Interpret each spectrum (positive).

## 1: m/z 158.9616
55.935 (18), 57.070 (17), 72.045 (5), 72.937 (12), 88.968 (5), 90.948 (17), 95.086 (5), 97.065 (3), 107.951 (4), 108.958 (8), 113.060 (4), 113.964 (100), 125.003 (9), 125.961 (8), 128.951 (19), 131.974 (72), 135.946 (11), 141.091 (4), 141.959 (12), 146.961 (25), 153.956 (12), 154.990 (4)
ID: Reads as inorganic or metal-containing ion. (p = 0.80). tR 0.1 min.

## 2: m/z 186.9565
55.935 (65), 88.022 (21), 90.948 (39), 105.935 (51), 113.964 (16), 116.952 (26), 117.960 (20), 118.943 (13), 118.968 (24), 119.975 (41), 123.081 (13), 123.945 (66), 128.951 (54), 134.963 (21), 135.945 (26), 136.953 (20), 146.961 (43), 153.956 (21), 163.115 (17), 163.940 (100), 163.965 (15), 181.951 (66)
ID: Reads as inorganic or metal-containing ion. (p = 0.80). tR 0.1 min.

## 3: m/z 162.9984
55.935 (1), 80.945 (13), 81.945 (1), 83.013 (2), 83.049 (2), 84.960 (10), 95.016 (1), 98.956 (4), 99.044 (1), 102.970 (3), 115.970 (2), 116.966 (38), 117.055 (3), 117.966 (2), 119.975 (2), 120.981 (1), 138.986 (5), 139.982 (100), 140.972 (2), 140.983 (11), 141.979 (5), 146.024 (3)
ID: Reads as inorganic or metal-containing ion. (p = 0.80). tR 0.1 min.

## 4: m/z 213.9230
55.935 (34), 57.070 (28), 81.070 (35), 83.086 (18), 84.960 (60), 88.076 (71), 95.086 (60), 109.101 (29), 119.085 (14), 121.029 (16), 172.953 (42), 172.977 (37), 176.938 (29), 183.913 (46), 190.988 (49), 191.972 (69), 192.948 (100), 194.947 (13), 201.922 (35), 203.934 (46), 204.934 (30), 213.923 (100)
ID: Mass differences fit CH2O to 183.913. tR 0.1 min.

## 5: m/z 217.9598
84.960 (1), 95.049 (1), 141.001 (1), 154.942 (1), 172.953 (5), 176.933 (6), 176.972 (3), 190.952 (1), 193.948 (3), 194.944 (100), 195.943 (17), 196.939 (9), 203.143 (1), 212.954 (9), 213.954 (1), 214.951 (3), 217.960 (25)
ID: Reads as inorganic or metal-containing ion. (p = 0.80). tR 0.1 min.

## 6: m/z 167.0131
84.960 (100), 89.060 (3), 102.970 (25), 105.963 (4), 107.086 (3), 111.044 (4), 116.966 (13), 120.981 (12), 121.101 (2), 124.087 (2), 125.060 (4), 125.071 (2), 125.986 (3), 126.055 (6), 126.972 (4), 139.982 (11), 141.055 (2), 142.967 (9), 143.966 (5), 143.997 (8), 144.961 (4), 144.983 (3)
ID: Reads as inorganic or metal-containing ion. (p = 0.80). tR 0.1 min.

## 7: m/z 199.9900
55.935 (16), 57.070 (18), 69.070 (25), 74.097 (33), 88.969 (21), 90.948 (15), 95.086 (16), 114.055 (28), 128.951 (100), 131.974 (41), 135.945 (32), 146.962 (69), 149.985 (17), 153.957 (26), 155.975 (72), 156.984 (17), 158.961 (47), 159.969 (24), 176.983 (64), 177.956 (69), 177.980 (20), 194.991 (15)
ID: Reads as inorganic or metal-containing ion. (p = 0.80). tR 0.1 min.

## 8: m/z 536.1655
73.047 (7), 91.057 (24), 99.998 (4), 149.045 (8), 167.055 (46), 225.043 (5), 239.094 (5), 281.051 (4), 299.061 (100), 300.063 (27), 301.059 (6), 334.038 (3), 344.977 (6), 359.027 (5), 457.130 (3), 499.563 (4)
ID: Reads as siloxane background ion. (p = 0.95). tR 0.1 min.

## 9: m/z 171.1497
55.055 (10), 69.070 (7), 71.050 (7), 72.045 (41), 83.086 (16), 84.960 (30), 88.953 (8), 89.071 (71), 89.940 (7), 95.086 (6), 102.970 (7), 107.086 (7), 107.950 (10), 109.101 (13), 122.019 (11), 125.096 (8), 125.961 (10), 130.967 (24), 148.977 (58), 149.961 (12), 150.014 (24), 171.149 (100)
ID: Ion C9H19N2O+, likely [M+H]+ of C9H18N2O; structure open. tR 0.2 min.

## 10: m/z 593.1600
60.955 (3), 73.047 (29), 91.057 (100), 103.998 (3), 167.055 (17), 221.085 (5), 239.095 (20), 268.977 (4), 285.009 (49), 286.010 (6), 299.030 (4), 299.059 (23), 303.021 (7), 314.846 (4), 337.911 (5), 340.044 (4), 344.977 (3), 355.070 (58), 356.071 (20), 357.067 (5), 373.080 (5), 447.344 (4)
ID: Reads as siloxane background ion. (p = 0.95). tR 0.2 min.

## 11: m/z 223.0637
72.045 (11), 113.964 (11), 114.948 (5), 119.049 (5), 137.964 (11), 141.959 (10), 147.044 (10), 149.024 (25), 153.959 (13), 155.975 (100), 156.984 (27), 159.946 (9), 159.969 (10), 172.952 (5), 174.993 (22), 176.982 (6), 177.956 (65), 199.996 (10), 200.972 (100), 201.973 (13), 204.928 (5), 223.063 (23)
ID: Reads as inorganic or metal-containing ion. A better scan would help confirm this. (p = 0.77). tR 0.2 min.

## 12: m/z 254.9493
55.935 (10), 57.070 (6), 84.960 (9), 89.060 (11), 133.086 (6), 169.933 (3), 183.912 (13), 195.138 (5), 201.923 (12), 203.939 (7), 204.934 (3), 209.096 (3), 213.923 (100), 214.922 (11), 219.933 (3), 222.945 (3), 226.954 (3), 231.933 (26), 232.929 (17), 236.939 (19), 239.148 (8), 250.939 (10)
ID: Reads as inorganic or metal-containing ion. (p = 0.80). tR 0.3 min.

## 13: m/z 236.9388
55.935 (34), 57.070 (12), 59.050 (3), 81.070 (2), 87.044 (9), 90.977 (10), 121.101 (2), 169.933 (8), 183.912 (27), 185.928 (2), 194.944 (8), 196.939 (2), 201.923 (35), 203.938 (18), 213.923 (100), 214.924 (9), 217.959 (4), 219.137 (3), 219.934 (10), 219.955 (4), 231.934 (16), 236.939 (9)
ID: Reads as inorganic or metal-containing ion. (p = 0.80). tR 0.3 min.

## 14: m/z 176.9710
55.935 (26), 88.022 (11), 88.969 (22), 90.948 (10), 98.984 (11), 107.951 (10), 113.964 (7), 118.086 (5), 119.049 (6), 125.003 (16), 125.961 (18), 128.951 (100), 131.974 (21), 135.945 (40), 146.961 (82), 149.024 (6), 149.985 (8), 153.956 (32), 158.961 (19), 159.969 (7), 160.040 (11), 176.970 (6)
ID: Reads as inorganic or metal-containing ion. (p = 0.80). tR 0.3 min.

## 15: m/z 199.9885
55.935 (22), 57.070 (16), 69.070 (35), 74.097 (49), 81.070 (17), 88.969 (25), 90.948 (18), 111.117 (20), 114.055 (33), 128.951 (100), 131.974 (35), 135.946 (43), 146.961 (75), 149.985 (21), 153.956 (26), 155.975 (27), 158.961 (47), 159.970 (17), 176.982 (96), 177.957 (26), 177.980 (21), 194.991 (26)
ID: Reads as inorganic or metal-containing ion. (p = 0.80). tR 0.3 min.

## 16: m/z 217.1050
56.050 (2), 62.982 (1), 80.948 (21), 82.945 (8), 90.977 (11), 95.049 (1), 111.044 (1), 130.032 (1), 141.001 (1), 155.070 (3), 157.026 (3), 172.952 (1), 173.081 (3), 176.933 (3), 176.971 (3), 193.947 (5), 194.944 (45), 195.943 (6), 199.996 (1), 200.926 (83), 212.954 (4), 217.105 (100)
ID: Reads as inorganic or metal-containing ion. A better scan would help confirm this. (p = 0.78). tR 0.3 min.

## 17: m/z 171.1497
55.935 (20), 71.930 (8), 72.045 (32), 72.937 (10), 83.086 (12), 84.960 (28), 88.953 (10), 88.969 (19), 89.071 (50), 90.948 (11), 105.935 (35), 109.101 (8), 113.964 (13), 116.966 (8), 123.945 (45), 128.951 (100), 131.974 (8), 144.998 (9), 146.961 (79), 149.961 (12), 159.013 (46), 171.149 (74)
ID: Ion formula probably C9H19N2O+. Some main peaks are unassigned, so the spectrum may be mixed. tR 0.4 min.

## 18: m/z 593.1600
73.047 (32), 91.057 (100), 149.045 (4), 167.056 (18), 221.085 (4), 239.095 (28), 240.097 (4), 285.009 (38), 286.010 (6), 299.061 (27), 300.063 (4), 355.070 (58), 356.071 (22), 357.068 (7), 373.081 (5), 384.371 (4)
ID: Reads as siloxane background ion. (p = 0.95). tR 0.4 min.

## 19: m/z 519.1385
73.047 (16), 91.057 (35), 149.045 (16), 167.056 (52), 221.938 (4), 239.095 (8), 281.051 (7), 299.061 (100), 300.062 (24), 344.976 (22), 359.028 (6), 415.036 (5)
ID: Reads as siloxane background ion. (p = 0.95). tR 0.4 min.

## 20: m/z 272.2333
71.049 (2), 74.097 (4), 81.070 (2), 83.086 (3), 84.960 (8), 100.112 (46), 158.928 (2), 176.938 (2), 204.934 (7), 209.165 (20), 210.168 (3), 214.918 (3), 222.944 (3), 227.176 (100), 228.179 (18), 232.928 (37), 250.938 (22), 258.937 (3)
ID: Mass differences fit C2H7N to 227.176. By mass alone: 100.112 C6H14N+. tR 0.4 min.

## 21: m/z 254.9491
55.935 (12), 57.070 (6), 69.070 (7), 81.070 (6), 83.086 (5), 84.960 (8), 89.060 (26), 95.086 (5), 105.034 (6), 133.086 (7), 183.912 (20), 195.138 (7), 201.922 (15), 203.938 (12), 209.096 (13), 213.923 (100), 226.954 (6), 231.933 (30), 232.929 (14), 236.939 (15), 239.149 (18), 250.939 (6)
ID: Reads as inorganic or metal-containing ion. (p = 0.80). tR 0.5 min.

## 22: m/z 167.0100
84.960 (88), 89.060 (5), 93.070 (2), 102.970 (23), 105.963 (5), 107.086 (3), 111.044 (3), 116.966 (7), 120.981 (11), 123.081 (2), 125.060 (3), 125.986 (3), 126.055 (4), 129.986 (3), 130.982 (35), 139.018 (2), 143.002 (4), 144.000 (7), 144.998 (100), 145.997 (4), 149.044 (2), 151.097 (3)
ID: Reads as inorganic or metal-containing ion. (p = 0.80). tR 0.5 min.

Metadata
Mass spectrometer: Q Exactive
Study design: Data set from a Q Exactive LC-MS/MS study of a cyclic peptide natural product, 94NPD2, which is similar to veraguamides. The runs include the sample, related fraction, blanks and a standard mix; no comparison between biological conditions is designed.
Run type: blank
Method: Q Exactive, Vanquish, DDA, positive mode
Project: cyclic peptide 94NPD2 - positive mode
Accession: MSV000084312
